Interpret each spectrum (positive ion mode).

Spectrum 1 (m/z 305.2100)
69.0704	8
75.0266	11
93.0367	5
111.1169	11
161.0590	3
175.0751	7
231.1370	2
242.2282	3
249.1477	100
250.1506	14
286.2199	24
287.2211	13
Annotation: Precursor loses C4H8 to 249.1477. [M+H]+ of C19H28O3; best candidate, uncertain: Flavoglaucin, CCCCCCCc1c(O)cc(CC=C(C)C)c(O)c1C=O. (p = 0.52). RT 11.5 min.
Candidates for C19H28O3 [M+H]+, with the chance of each: Flavoglaucin, CCCCCCCc1c(O)cc(CC=C(C)C)c(O)c1C=O: 0.52 | none of these: 0.48

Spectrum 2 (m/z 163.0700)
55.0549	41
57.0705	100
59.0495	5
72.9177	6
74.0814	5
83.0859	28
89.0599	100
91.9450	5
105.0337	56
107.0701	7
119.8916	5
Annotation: Fragments with one fitting formula: 107.0701 C4H11O3+, 89.0599 C4H9O2+. Possible markers: 89.0599 (polyethylene glycol unit). Formula: undetermined. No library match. RT 11.3 min.

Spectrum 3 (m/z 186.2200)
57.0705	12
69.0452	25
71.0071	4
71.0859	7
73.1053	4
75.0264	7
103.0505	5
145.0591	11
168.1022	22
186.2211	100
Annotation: Tentative composition C12H28N+. A better scan would help confirm this. RT 11.4 min.

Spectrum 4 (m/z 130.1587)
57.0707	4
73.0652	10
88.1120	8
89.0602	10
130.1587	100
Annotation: Precursor loses C3H6 to 88.1120. Fragments: 88.1120 C5H14N+, 57.0707 C4H9+. Composition C8H20N+; not identified further. RT 11.8 min.

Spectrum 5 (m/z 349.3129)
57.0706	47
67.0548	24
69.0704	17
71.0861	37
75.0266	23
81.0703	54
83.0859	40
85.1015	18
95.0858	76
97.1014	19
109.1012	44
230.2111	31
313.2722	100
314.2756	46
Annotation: Tentative composition C19H42NO4+. The selected precursor is its M+1 isotope peak. (p = 0.58). RT 11.8 min.

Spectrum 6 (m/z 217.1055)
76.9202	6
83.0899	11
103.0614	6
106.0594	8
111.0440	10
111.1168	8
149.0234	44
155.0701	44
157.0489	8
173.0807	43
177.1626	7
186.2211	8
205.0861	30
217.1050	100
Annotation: Tentative composition C9H14N4NaO+. RT 11.5 min.

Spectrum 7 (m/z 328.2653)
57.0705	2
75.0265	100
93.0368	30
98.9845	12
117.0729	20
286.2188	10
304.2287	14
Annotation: Ranked ion formulas (unconfirmed): C19H38NOS+ (score 0.44, explains 68%). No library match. RT 11.8 min.

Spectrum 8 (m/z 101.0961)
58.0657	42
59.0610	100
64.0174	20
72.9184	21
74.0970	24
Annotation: Tentative composition C6H13O+. A better scan would help confirm this. Some main peaks are unassigned, so the spectrum may be mixed. RT 11.5 min.

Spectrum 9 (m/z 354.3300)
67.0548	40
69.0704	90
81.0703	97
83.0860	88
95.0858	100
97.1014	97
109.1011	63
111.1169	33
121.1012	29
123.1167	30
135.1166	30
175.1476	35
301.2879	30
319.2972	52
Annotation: Fragments with one fitting formula: 97.1014 C7H13+, 95.0858 C7H11+, 81.0703 C6H9+. Formula: undetermined. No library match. RT 11.6 min.

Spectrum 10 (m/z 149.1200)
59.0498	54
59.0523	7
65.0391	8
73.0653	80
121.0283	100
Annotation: Formula: undetermined. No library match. RT 12.0 min.

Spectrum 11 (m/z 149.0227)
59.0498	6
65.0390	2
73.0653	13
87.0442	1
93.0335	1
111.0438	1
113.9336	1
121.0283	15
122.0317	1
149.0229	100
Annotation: Precursor loses CO to 121.0283. Composition C8H5O3+; not identified further. RT 11.7 min.

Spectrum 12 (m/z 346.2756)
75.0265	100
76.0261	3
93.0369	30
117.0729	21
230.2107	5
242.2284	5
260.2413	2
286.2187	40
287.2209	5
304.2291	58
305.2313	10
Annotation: Precursor loses C3H6 to 304.2291. Ranked ion formulas (unconfirmed): C19H40NO2S+ (score 0.12, explains 79%). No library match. RT 11.7 min.

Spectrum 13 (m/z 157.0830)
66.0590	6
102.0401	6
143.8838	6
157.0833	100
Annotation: Composition C6H14NaO3+; not identified further. Another ion of the same compound would help confirm this. RT 12.0 min.

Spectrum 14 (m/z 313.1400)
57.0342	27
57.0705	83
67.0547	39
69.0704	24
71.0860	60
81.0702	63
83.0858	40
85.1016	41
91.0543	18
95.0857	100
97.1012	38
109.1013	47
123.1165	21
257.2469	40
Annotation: Fragments with one fitting formula: 95.0857 C7H11+, 81.0702 C6H9+, 57.0705 C4H9+. Ranked ion formulas (unconfirmed): C12H26O7P+ (score 0.24, explains 92%). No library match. RT 11.4 min.

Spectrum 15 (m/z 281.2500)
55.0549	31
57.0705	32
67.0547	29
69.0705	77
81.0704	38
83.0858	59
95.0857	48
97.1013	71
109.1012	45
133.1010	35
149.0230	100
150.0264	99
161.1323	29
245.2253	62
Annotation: Fragments with one fitting formula: 81.0704 C6H9+, 69.0705 C5H9+, 57.0705 C4H9+. Formula: undetermined. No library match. RT 11.7 min.

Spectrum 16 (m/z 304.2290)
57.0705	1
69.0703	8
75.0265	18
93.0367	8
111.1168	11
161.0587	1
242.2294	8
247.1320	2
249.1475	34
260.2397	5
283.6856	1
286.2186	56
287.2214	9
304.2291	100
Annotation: Precursor loses H2O to 286.2186. Fragments with one fitting formula: 111.1168 C8H15+, 69.0703 C5H9+. Formula: undetermined. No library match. RT 11.6 min.

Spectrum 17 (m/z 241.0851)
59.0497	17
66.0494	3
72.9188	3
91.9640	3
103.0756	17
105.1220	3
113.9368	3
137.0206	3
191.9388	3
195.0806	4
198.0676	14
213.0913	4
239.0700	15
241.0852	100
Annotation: Precursor loses CO to 213.0913, CH2O2 to 195.0806. Composition C15H13O3+; not identified further. RT 11.9 min.

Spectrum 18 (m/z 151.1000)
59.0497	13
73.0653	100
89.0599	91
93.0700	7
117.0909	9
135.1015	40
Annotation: Fragments with one fitting formula: 93.0700 C7H9+. Formula: undetermined. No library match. RT 12.0 min.

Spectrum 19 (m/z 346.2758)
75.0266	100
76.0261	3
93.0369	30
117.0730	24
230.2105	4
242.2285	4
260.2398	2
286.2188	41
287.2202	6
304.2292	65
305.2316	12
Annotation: Precursor loses C3H6 to 304.2292. Ranked ion formulas (unconfirmed): C19H40NO2S+ (score 0.30, explains 78%). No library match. RT 12.0 min.

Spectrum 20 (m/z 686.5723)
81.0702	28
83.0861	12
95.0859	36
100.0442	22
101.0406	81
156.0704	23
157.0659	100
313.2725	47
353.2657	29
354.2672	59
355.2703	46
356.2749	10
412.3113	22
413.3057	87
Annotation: Fragments with one fitting formula: 95.0859 C7H11+, 83.0861 C6H11+, 81.0702 C6H9+. Formula: undetermined. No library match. RT 11.6 min.

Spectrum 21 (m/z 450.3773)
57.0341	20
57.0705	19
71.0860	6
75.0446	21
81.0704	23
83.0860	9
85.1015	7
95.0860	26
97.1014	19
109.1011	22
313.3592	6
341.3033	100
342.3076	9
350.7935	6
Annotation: Fragments: 341.3033 C21H41O3+, 95.0860 C7H11+, 81.0704 C6H9+. Tentatively 3-(2,3-Dihydroxypropoxy)-2-hydroxypropyl stearate, CCCCCCCCCCCCCCCCCC(=O)OCC(O)COCC(O)CO or a related isomer (C24H48O6, [M+NH4]+). Class: Glycerolipids. (p = 0.52). RT 11.7 min.
Candidates for C24H48O6 [M+NH4]+, with the chance of each: 3-(2,3-Dihydroxypropoxy)-2-hydroxypropyl stearate, CCCCCCCCCCCCCCCCCC(=O)OCC(O)COCC(O)CO: 0.27 | CCCCCCCCCCCCCCCCCC(=O)OC(CO)COCC(O)CO: 0.08 | CC(C)CCCCCCCCCCCCCCC(=O)OCC(O)COCC(O)CO: 0.04 | none of these: 0.61

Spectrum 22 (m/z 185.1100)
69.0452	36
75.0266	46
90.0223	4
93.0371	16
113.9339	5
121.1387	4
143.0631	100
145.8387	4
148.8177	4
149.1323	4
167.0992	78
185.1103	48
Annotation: Precursor loses H2O to 167.0992, C3H6 to 143.0631. Fragments with one fitting formula: 69.0452 C3H5N2+. Formula: undetermined. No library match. RT 11.4 min.

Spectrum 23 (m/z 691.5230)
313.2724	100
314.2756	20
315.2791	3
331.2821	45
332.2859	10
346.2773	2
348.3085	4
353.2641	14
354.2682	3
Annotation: Tentative composition C38H76O8P+. A better scan would help confirm this. (p = 0.68). RT 11.3 min.
Candidates for C38H75O8P [M+H]+, with the chance of each: CCCCCCCCCCCCCCCC(=O)OCC(COP(=O)(O)OCCC)OC(=O)CCCCCCCCCCCCCCC: 0.13 | CCCCCCCCCCCCCCCCCC(=O)OC(COC(=O)CCCCCCCCCCCCCCC)COP(=O)(O)OC: 0.03 | none of these: 0.84

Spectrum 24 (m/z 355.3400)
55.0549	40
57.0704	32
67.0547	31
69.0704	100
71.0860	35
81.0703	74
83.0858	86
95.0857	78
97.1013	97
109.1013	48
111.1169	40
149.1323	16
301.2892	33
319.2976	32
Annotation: Fragments with one fitting formula: 97.1013 C7H13+, 83.0858 C6H11+, 69.0704 C5H9+. Formula: undetermined. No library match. RT 11.3 min.

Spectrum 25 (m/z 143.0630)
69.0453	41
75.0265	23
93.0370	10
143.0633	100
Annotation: Tentative composition C6H11N2S+. A better scan would help confirm this. (p = 0.79). RT 11.8 min.
Candidates for C6H10N2S [M+H]+, with the chance of each: 3-imidazol-1-ylpropane-1-thiol, SCCCn1ccnc1: 0.35 | none of these: 0.65

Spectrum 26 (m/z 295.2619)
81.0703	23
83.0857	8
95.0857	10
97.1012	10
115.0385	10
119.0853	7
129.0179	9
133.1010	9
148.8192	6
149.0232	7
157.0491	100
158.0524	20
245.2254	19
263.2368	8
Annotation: Composition C19H35O2+; not identified further. Another ion of the same compound would help confirm this. Some main peaks are unassigned, so the spectrum may be mixed. RT 11.6 min.

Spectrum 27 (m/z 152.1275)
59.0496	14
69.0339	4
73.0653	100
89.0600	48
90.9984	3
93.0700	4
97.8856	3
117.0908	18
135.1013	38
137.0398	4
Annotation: Precursor loses NH3 to 135.1013, H2O + NH3 to 117.0908. Main product ions: 89.0600 C4H9O2+, 73.0653 C4H9O+. Likely 2-(2-Ethoxyethoxy)ethanol, CCOCCOCCO (C6H14O3, [M+NH4]+). Class: Organooxygen compounds. (p = 0.81). RT 11.8 min.
Candidates for C6H14O3 [M+NH4]+, with the chance of each: 2-(2-Ethoxyethoxy)ethanol, CCOCCOCCO: 0.81 | none of these: 0.19

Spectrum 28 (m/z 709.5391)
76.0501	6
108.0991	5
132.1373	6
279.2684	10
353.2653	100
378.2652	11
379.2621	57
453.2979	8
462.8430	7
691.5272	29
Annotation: Precursor loses H2O to 691.5272. Fragments with one fitting formula: 132.1373 C7H18NO+. Formula: undetermined. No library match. RT 11.6 min.

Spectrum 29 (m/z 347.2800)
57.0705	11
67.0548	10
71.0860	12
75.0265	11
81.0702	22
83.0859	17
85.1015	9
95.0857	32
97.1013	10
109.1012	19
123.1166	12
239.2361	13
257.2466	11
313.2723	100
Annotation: Fragments with one fitting formula: 109.1012 C8H13+, 95.0857 C7H11+, 81.0702 C6H9+. Ranked ion formulas (unconfirmed): C19H39O5+ (score 0.39, explains 89%). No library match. RT 11.4 min.

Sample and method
Organisms in the study include: Bacteria, Fungi
Mass spectrometer: Q Exactive Plus
Preparation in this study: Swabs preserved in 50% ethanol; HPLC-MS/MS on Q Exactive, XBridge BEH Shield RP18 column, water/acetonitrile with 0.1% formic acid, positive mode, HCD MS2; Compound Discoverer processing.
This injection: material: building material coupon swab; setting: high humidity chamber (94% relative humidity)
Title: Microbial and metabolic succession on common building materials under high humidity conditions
Tags: metabolomics, built environment
Accession: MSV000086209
